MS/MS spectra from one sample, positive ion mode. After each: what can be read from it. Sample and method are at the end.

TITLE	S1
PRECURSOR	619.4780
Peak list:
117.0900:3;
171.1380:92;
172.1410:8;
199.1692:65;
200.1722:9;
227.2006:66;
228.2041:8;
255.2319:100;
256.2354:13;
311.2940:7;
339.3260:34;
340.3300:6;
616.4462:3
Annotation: Ion formula probably C34H67O9+. This ion alone may not settle the call. Estimated probability 0.75. Retention time: 8.1 min.
Fragment ions: m/z 311.2940 C20H39O2+; m/z 227.2006 C14H27O2+; m/z 199.1692 C12H23O2+; m/z 171.1380 C10H19O2+

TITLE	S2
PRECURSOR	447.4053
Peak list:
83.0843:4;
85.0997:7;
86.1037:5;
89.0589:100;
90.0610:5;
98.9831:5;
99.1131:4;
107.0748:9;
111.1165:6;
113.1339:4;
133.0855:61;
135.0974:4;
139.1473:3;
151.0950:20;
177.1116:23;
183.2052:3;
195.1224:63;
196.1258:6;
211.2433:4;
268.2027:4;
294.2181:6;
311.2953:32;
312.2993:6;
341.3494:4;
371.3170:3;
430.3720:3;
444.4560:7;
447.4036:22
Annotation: Ion C26H55O5+, likely [M+H]+ of C26H54O5; structure open. This scan alone may not settle the call. Estimated probability 0.88. Retention time: 8.0 min.
Fragment ions: m/z 447.4036 C26H55O5+ (precursor); m/z 195.1224 C8H19O5+; m/z 151.0950 C6H15O4+; m/z 111.1165 C8H15+
Candidates for C26H54O5 [M+H]+, with the chance of each: 2-[2-[2-(2-octadecoxyethoxy)ethoxy]ethoxy]ethanol, CCCCCCCCCCCCCCCCCCOCCOCCOCCOCCO 40%; other 60%

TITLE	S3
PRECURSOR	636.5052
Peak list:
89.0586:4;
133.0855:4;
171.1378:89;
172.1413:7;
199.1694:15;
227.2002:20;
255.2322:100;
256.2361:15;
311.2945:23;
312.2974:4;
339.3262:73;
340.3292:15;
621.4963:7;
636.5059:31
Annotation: Ion formula probably C34H70NO9+. This scan alone may not settle the call. Retention time: 8.2 min.

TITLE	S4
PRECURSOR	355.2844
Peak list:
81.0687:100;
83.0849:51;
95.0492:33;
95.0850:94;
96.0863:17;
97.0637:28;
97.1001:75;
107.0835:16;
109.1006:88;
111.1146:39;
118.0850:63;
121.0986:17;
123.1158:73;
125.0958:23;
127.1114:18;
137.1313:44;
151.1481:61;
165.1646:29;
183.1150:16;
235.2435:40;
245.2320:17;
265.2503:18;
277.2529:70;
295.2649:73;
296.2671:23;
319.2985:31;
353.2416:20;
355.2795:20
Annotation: The ion is C21H39O4+. Retention time: 6.6 min.

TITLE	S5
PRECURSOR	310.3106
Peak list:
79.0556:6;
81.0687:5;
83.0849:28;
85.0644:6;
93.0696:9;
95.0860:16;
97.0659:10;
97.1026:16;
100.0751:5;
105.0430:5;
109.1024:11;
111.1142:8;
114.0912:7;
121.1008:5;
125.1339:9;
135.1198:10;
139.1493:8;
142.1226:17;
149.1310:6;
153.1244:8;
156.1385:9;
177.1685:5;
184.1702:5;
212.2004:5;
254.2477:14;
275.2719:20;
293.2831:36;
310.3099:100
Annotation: Probably FA 20:1 amide, C20H39NO, as [M+H]+. Estimated probability 0.74. Retention time: 7.2 min.
Fragment ions: m/z 310.3099 C20H40NO+ (precursor); m/z 293.2831 C20H37O+ (NH3 lost); m/z 275.2719 C20H35+ (H2O + NH3 lost); m/z 254.2477 C16H32NO+ (C4H8 lost); m/z 212.2004 C13H26NO+ (C7H14 lost); m/z 156.1385 C9H18NO+ (C11H22 lost); m/z 149.1310 C11H17+ (C9H23NO lost); m/z 142.1226 C8H16NO+ (C12H24 lost); m/z 121.1008 C9H13+ (C11H27NO lost); m/z 114.0912 C6H12NO+ (C14H28 lost); m/z 100.0751 C5H10NO+; m/z 95.0860 C7H11+; m/z 93.0696 C7H9+; m/z 85.0644 C5H9O+; m/z 83.0849 C6H11+; m/z 81.0687 C6H9+

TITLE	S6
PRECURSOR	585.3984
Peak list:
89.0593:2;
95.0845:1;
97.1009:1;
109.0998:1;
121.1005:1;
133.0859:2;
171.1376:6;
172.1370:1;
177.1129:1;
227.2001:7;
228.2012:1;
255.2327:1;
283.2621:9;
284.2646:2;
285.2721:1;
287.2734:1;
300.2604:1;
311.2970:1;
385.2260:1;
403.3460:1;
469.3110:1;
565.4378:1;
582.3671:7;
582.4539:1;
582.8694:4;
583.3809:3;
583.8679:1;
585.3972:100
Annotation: Ion formula probably C30H58NaO9+. Estimated probability 0.51. Retention time: 7.1 min.
Fragment ions: m/z 585.3972 C30H58NaO9+ (precursor); m/z 469.3110 C24H46NaO7+ (C6H12O2 lost); m/z 283.2621 C18H35O2+; m/z 227.2001 C14H27O2+; m/z 171.1376 C10H19O2+; m/z 133.0859 C6H13O3+; m/z 121.1005 C9H13+; m/z 109.0998 C8H13+; m/z 97.1009 C7H13+; m/z 95.0845 C7H11+; m/z 89.0593 C4H9O2+
Candidates for C30H58O9 [M+Na]+, with the chance of each: CCCCCCCCCC(=O)OCCOCCOCCOCCOCCOCCOC(=O)CCCCCCC 34%; other 66%

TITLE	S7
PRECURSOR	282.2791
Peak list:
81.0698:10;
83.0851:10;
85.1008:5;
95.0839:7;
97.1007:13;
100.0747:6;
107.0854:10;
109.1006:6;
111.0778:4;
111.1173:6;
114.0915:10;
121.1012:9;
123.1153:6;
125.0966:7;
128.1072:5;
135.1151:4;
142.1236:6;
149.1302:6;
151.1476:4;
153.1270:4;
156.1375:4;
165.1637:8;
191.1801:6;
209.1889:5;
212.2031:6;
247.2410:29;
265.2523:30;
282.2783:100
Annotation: A weak lead: FA 18:1 amide, C18H35NO, [M+H]+. Estimated probability 0.51. Retention time: 6.4 min.
Fragment ions: m/z 282.2783 C18H36NO+ (precursor); m/z 265.2523 C18H33O+ (NH3 lost); m/z 247.2410 C18H31+ (H2O + NH3 lost); m/z 209.1889 C14H25O+ (C4H11N lost); m/z 165.1637 C12H21+ (C6H15NO lost); m/z 156.1375 C9H18NO+ (C9H18 lost); m/z 153.1270 C10H17O+ (C8H19N lost); m/z 151.1476 C11H19+ (C7H17NO lost); m/z 128.1072 C7H14NO+ (C11H22 lost); m/z 121.1012 C9H13+ (C9H23NO lost); m/z 114.0915 C6H12NO+ (C12H24 lost); m/z 111.1173 C8H15+ (C10H21NO lost); m/z 109.1006 C8H13+ (C10H23NO lost); m/z 107.0854 C8H11+ (C10H25NO lost); m/z 100.0747 C5H10NO+ (C13H26 lost); m/z 97.1007 C7H13+ (C11H23NO lost); m/z 85.1008 C6H13+ (C12H23NO lost); m/z 83.0851 C6H11+ (C12H25NO lost); m/z 81.0698 C6H9+

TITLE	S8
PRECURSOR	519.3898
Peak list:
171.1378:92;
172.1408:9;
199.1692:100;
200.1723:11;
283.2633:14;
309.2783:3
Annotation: [M+H]+ of C28H54O8; a weak lead is CCCCCCCCCCCCCCCCCC(=O)OCCOCCOCCOCCOCC(=O)O or something close to it. This ion alone may not settle the call. Estimated probability 0.61. Retention time: 7.1 min.
Fragment ions: m/z 199.1692 C12H23O2+; m/z 171.1378 C10H19O2+

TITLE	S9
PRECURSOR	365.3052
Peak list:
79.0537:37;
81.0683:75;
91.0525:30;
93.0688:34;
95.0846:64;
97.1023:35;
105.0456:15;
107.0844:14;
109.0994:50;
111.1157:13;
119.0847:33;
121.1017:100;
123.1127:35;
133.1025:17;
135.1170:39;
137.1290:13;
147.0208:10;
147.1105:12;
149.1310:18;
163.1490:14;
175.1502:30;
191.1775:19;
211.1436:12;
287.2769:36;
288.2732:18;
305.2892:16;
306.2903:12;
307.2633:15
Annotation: The ion is C23H41O3+. This ion alone may not settle the call. Retention time: 6.4 min.

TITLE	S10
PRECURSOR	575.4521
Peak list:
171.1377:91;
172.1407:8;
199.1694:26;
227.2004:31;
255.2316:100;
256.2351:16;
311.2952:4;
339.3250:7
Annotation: Ion formula probably C32H63O8+. Estimated probability 0.64. Retention time: 8.2 min.
Fragment ions: m/z 339.3250 C22H43O2+; m/z 255.2316 C16H31O2+; m/z 227.2004 C14H27O2+; m/z 199.1694 C12H23O2+; m/z 171.1377 C10H19O2+
Candidates for C32H62O8 [M+H]+, with the chance of each: CCCCCCCCCCCCCC(=O)OCCOCCOCCOCCOCCOC(=O)CCCCCCC (in silico) 16%; other 84%

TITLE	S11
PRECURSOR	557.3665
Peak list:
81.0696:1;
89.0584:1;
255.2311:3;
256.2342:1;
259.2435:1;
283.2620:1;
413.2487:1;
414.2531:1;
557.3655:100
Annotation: [M+Na]+ of C28H54O9; a weak lead is CCCCCCCCCCCCCCCC(=O)OCCOCCOCCOCCOCCOCC(=O)O or something close to it. This scan alone may not settle the call. Estimated probability 0.66. Retention time: 6.4 min.
Fragment ions: m/z 557.3655 C28H54NaO9+ (precursor); m/z 413.2487 C20H38NaO7+ (C8H16O2 lost); m/z 283.2620 C18H35O2+; m/z 255.2311 C16H31O2+; m/z 89.0584 C4H9O2+; m/z 81.0696 C6H9+
Candidates for C28H54O9 [M+Na]+, with the chance of each: CCCCCCCCCCCCCCCC(=O)OCCOCCOCCOCCOCCOCC(=O)O 66%; other 34%

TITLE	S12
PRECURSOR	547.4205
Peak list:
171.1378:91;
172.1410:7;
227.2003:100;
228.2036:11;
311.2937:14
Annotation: [M+H]+ of C30H58O8; a weak lead is CCCCCCCCCCCC(=O)OCCOCCOCCOCCOCCOC(=O)CCCCCCC or something close to it. Estimated probability 0.70. Retention time: 7.7 min.
Fragment ions: m/z 311.2937 C20H39O2+; m/z 227.2003 C14H27O2+; m/z 171.1378 C10H19O2+
Candidates for C30H58O8 [M+H]+, with the chance of each: CCCCCCCCCCCC(=O)OCCOCCOCCOCCOCCOC(=O)CCCCCCC 70%; CCCCCCCCCCCC(=O)OCCOCCOCCOCCOCCOC(=O)C(CC)CCCC 8%; other 22%

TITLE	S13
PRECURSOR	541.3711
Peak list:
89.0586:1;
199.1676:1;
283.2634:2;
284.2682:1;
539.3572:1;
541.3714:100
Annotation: The ion is C28H54NaO8+. This scan alone may not settle the call. Retention time: 7.1 min.

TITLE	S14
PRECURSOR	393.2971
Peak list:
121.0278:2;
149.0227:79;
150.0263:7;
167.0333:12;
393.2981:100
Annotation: Ion C22H42NaO4+, likely [M+Na]+ of C22H42O4; structure open. Retention time: 7.7 min.

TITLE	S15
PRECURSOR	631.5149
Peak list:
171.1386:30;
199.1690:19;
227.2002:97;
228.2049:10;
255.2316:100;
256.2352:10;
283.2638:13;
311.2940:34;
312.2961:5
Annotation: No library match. Tentative formulas, best first: C36H71O8+, score 0.65. If right, neutral C36H70O8, [M+H]+. Under C36H71O8+: assigned ions: 311.2940 C20H39O2+, 255.2316 C16H31O2+, 227.2002 C14H27O2+, 199.1690 C12H23O2+. Retention time: 9.2 min.

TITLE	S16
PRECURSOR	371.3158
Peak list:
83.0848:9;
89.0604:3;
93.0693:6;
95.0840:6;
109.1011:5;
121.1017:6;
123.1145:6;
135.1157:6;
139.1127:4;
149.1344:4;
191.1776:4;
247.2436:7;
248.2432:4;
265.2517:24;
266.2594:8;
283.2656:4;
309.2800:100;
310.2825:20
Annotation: The ion is C22H43O4+. This scan alone may not settle the call. Retention time: 7.1 min.

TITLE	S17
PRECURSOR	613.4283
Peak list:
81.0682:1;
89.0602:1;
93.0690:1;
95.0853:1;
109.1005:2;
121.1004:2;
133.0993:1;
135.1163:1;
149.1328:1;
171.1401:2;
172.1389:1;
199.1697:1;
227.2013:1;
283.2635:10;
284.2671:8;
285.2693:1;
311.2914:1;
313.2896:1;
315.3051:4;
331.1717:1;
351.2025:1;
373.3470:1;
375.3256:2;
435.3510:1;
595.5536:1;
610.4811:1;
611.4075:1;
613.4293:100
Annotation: The ion is C32H62NaO9+. This scan alone may not settle the call. Retention time: 7.0 min.

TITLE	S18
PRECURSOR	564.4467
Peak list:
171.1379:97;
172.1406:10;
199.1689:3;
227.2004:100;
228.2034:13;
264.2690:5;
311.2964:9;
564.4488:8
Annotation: [M+NH4]+ of C30H58O8; a weak lead is CCCCCCCCCCCC(=O)OCCOCCOCCOCCOCCOC(=O)CCCCCCC or something close to it. Estimated probability 0.57. Retention time: 7.7 min.
Fragment ions: m/z 564.4488 C30H62NO8+ (precursor); m/z 227.2004 C14H27O2+; m/z 171.1379 C10H19O2+
Candidates for C30H58O8 [M+NH4]+, with the chance of each: CCCCCCCCCCCC(=O)OCCOCCOCCOCCOCCOC(=O)CCCCCCC 57%; CCCCCCCCCCCC(=O)OCCOCCOCCOCCOCCOC(=O)C(CC)CCCC 7%; other 36%

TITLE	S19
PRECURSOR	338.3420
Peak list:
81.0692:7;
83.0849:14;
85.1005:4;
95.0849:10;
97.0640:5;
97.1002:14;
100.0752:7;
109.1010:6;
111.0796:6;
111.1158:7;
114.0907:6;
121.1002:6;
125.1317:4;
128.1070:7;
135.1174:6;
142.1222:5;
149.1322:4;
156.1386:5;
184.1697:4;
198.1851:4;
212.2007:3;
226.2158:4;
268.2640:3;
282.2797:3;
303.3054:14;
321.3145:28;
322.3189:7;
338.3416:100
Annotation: A weak lead: FA 22:1 amide, C22H43NO, [M+H]+. Estimated probability 0.51. Retention time: 7.8 min.
Fragment ions: m/z 338.3416 C22H44NO+ (precursor); m/z 321.3145 C22H41O+ (NH3 lost); m/z 226.2158 C14H28NO+ (C8H16 lost); m/z 212.2007 C13H26NO+ (C9H18 lost); m/z 198.1851 C12H24NO+ (C10H20 lost); m/z 184.1697 C11H22NO+ (C11H22 lost); m/z 156.1386 C9H18NO+ (C13H26 lost); m/z 149.1322 C11H17+ (C11H27NO lost); m/z 142.1222 C8H16NO+ (C14H28 lost); m/z 128.1070 C7H14NO+; m/z 125.1317 C9H17+; m/z 121.1002 C9H13+; m/z 114.0907 C6H12NO+; m/z 111.1158 C8H15+; m/z 111.0796 C7H11O+; m/z 109.1010 C8H13+; m/z 100.0752 C5H10NO+; m/z 97.1002 C7H13+; m/z 97.0640 C6H9O+; m/z 95.0849 C7H11+; m/z 85.1005 C6H13+; m/z 83.0849 C6H11+; m/z 81.0692 C6H9+

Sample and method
Organism or sample type: Homo sapiens
Mass spectrometer: maXis
Preparation in this study: Fecal swab heads extracted with 90% ethanol-water, sonicated, dried and resuspended; reverse-phase C18 UHPLC on Bruker Impact HD qTOF, positive ESI, data-dependent MS/MS.
Extract: 90% ethanol-water
Material: feces (swab extract)
Project: AMG Veg 500 09222016
Keywords: fecal, American Gut, plant eaters
